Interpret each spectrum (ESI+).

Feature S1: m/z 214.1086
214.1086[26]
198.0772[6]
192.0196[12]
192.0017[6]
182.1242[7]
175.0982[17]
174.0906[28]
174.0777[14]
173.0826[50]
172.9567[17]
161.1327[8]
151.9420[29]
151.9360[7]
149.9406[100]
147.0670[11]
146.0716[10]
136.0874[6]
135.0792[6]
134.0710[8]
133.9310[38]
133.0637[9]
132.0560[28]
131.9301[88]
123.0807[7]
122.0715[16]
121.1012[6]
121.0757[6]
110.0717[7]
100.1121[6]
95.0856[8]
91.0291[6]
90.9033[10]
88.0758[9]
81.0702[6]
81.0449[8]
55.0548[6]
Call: Composition C11H12N5+; not identified further. A better scan would help confirm this. Some main peaks are unassigned, so the spectrum may be mixed. Retention 7.4 min.

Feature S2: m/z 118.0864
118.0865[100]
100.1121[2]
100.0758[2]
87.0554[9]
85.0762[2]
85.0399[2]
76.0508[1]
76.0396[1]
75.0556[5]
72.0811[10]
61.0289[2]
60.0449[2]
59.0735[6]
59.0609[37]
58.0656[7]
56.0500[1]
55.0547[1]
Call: Composition C5H12NO2+; not identified further. Retention 7.5 min.

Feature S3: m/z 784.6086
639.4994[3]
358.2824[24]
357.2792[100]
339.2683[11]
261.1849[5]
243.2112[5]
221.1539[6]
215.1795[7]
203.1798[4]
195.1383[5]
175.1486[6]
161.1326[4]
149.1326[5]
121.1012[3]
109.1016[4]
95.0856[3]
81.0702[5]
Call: Ion formula probably C48H82NO7+. Confidence 0.54. Retention 7.5 min.
Structure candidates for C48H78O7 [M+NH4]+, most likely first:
- CC(CCC(=O)O)C1CCC2C3C(O)CC4CC(OC(=O)CCC(C)C5CCC6C7CCC8CC(O)CCC8(C)C7CC(O)C56C)CCC4(C)C3CCC12C 15%
- CC(CCC(=O)OC1CCC2(C)C(C1)CC(O)C1C2CCC2(C)C(C(C)CCC(=O)O)CCC12)C1CCC2C3C(O)CC4CC(O)CCC4(C)C3CCC12C 12%
- CC(CCC(=O)OC(=O)CCC(C)C1CCC2C3C(O)CC4CC(O)CCC4(C)C3CCC12C)C1CCC2C3C(O)CC4CC(O)CCC4(C)C3CCC12C 3%
- none of these 70%
Peaks:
- 357.2792 = C24H37O2+
- 339.2683 = C24H35O+
- 261.1849 = C17H25O2+
- 243.2112 = C18H27+
- 221.1539 = C14H21O2+
- 215.1795 = C16H23+
- 195.1383 = C12H19O2+
- 175.1486 = C13H19+
- 161.1326 = C12H17+
- 149.1326 = C11H17+
- 81.0702 = C6H9+

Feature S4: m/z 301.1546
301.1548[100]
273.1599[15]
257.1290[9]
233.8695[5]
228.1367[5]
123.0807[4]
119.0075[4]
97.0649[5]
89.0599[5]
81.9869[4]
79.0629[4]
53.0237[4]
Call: Ion formula probably C17H21N2O3+. Confidence 0.68. Retention 7.5 min.
Peaks:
- 301.1548 = precursor
- 273.1599 = C16H21N2O2+ (CO lost)
- 257.1290 = C15H17N2O2+ (C2H4O lost)
- 123.0807 = C8H11O+ (C9H10N2O2 lost)
- 97.0649 = C6H9O+

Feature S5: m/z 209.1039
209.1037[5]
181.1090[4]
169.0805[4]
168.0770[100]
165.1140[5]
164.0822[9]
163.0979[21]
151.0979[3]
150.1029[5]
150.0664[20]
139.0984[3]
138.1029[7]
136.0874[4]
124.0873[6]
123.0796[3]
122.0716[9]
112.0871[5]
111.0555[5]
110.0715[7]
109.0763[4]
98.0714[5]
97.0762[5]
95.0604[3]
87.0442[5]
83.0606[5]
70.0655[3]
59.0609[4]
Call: Ion formula probably C9H13N4O2+. A better scan would help confirm this. Confidence 0.84. Retention 8.2 min.
Peaks:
- 209.1037 = precursor
- 181.1090 = C8H13N4O+ (CO lost)
- 168.0770 = C7H10N3O2+ (C2H3N lost)
- 165.1140 = C8H13N4+ (CO2 lost)
- 164.0822 = C8H10N3O+ (CH3NO lost)
- 163.0979 = C8H11N4+ (CH2O2 lost)
- 150.1029 = C8H12N3+ (CHNO2 lost)
- 150.0664 = C7H8N3O+ (C2H5NO lost)
- 138.1029 = C7H12N3+ (C2HNO2 lost)
- 124.0873 = C6H10N3+ (C3H3NO2 lost)
- 122.0716 = C6H8N3+ (C3H5NO2 lost)
- 112.0871 = C5H10N3+ (C4H3NO2 lost)
- 111.0555 = C5H7N2O+ (C4H6N2O lost)
- 110.0715 = C5H8N3+ (C4H5NO2 lost)
- 98.0714 = C4H8N3+ (C5H5NO2 lost)
- 97.0762 = C5H9N2+ (C4H4N2O2 lost)
- 87.0442 = C4H7O2+ (C5H6N4 lost)
- 83.0606 = C4H7N2+ (C5H6N2O2 lost)

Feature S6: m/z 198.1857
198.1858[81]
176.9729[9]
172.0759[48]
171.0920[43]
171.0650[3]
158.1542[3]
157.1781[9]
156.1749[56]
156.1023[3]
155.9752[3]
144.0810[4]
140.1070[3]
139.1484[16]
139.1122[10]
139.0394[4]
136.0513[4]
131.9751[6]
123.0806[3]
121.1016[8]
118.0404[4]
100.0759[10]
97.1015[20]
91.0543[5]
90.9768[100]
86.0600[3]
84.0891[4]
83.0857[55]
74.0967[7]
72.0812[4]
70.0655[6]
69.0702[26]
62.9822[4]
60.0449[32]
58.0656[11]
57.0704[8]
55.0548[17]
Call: Ion formula probably C12H24NO+. This spectrum alone may not be enough to confirm it. Confidence 0.80. Retention 8.3 min.
Peaks:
- 198.1858 = precursor
- 156.1749 = C10H22N+ (C2H2O lost)
- 139.1484 = C10H19+ (C2H5NO lost)
- 139.1122 = C9H15O+ (C3H9N lost)
- 121.1016 = C9H13+ (C3H11NO lost)
- 100.0759 = C5H10NO+ (C7H14 lost)
- 97.1015 = C7H13+ (C5H11NO lost)
- 91.0543 = C7H7+ (C5H17NO lost)
- 83.0857 = C6H11+ (C6H13NO lost)
- 74.0967 = C4H12N+ (C8H12O lost)
- 72.0812 = C4H10N+ (C8H14O lost)
- 70.0655 = C4H8N+ (C8H16O lost)
- 69.0702 = C5H9+ (C7H15NO lost)
- 60.0449 = C2H6NO+ (C10H18 lost)
- 58.0656 = C3H8N+ (C9H16O lost)
- 57.0704 = C4H9+ (C8H15NO lost)
- 55.0548 = C4H7+ (C8H17NO lost)

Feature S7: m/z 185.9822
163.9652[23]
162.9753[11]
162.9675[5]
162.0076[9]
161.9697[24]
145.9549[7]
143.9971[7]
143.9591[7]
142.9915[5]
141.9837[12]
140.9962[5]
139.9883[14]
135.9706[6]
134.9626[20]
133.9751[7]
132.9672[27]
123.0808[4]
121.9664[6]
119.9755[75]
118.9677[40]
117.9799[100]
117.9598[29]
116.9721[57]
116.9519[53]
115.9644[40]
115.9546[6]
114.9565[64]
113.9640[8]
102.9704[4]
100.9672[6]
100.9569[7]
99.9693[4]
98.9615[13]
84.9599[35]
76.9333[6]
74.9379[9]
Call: Likely inorganic or metal-containing ion. Confidence 0.80. Retention 8.5 min.

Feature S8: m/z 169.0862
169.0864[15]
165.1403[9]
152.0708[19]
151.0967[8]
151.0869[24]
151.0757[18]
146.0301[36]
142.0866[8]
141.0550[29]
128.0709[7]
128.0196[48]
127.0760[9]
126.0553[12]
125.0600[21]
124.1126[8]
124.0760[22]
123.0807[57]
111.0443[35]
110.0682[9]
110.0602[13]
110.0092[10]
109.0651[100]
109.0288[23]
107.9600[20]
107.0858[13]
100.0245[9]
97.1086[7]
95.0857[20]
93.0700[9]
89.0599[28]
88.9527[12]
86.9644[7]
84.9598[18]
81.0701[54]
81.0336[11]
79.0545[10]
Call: C9H13O3+; most likely C9H12O3 as [M+H]+. No structure assigned. Confidence 0.85. Retention 9.3 min.
Structure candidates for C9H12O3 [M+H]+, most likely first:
- 3-methyl-2-(3-oxobutyl)-2H-furan-5-one, CC(=O)CCC1OC(=O)C=C1C 8%
- CC(=O)CCC1=C(C)COC1=O (in silico) 4%
- none of these 88%
Peaks:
- 169.0864 = precursor
- 151.0757 = C9H11O2+ (H2O lost)
- 141.0550 = C7H9O3+ (C2H4 lost)
- 127.0760 = C7H11O2+ (C2H2O lost)
- 125.0600 = C7H9O2+ (C2H4O lost)
- 123.0807 = C8H11O+ (CH2O2 lost)
- 111.0443 = C6H7O2+ (C3H6O lost)
- 109.0651 = C7H9O+ (C2H4O2 lost)
- 109.0288 = C6H5O2+ (C3H8O lost)
- 107.0858 = C8H11+ (CH2O3 lost)
- 95.0857 = C7H11+ (C2H2O3 lost)
- 93.0700 = C7H9+ (C2H4O3 lost)
- 89.0599 = C4H9O2+ (C5H4O lost)
- 81.0701 = C6H9+ (C3H4O3 lost)
- 81.0336 = C5H5O+ (C4H8O2 lost)
- 79.0545 = C6H7+ (C3H6O3 lost)

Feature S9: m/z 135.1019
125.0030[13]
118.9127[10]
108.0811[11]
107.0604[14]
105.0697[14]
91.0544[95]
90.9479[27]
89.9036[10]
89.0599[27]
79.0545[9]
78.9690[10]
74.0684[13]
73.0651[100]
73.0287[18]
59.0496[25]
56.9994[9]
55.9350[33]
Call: Tentatively 2-(2-Ethoxyethoxy)ethanol, CCOCCOCCO or a related isomer (C6H14O3, [M+H]+). Retention 9.9 min.

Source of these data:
Species: Homo sapiens
MS platform: Q Exactive
Study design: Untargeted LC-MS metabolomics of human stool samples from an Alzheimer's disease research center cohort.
This injection: material: stool
Title: U19 Stanford ADRC Samples
Tags: metabolomics, stool samples
Accession: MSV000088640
